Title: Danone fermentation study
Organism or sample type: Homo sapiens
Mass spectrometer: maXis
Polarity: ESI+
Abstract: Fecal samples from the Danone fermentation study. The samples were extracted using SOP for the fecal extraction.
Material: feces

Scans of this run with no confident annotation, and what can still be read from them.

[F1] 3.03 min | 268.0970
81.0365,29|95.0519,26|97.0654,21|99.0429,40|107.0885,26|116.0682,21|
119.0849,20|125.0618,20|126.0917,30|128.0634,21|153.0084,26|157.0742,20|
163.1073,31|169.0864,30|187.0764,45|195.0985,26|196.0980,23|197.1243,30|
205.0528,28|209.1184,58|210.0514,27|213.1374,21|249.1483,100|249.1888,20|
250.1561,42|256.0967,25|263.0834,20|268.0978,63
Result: Best ion formula, uncertain: C16H14NO3+. A better scan would help confirm this.

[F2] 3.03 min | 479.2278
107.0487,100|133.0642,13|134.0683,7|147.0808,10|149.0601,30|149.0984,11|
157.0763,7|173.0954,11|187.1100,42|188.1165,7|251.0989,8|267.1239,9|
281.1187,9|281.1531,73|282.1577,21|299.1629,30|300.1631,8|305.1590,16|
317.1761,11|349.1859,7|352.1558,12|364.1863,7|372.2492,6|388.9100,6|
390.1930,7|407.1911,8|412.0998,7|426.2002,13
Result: Likely formula C25H34O9 ([M+H]+, ion C25H35O9+). A better scan would help confirm this. (p = 0.77).
Structure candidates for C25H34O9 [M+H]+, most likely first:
- OCC1OC(OC(CCc2ccc(O)cc2)CC(O)CCc2ccc(O)cc2)C(O)C(O)C1O: 20%
- OCC1OC(OC(CCCCc2ccc(O)c(O)c2)CCc2ccc(O)cc2)C(O)C(O)C1O: 12%
- OCC1OC(OC(CCCCc2ccc(O)cc2)CCc2ccc(O)c(O)c2)C(O)C(O)C1O: 6%
- OCC1OC(OC(CCc2ccc(O)cc2)C(O)CCCc2ccc(O)cc2)C(O)C(O)C1O: 3%
- none of these: 59%
Assigned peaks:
- 107.0487: C7H7O+
- 133.0642: C9H9O+
- 147.0808: C10H11O+
- 149.0601: C9H9O2+
- 267.1239: C14H19O5+
- 281.1531: C19H21O2+
- 305.1590: C14H25O7+
- 317.1761: C19H25O4+
- 349.1859: C16H29O8+

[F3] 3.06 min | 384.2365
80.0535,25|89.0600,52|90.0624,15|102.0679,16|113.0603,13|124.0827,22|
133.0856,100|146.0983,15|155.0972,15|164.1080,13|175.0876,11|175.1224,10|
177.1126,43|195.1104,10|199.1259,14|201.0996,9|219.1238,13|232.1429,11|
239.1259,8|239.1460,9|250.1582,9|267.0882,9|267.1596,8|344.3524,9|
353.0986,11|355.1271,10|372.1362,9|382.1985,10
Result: Best ion formula, uncertain: C20H34NO6+. A better scan would help confirm this. (p = 0.82).
Assigned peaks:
- 89.0600: C4H9O2+
- 113.0603: C6H9O2+
- 133.0856: C6H13O3+
- 164.1080: C10H14NO+
- 177.1126: C8H17O4+
- 219.1238: C10H19O5+
- 267.1596: C15H23O4+
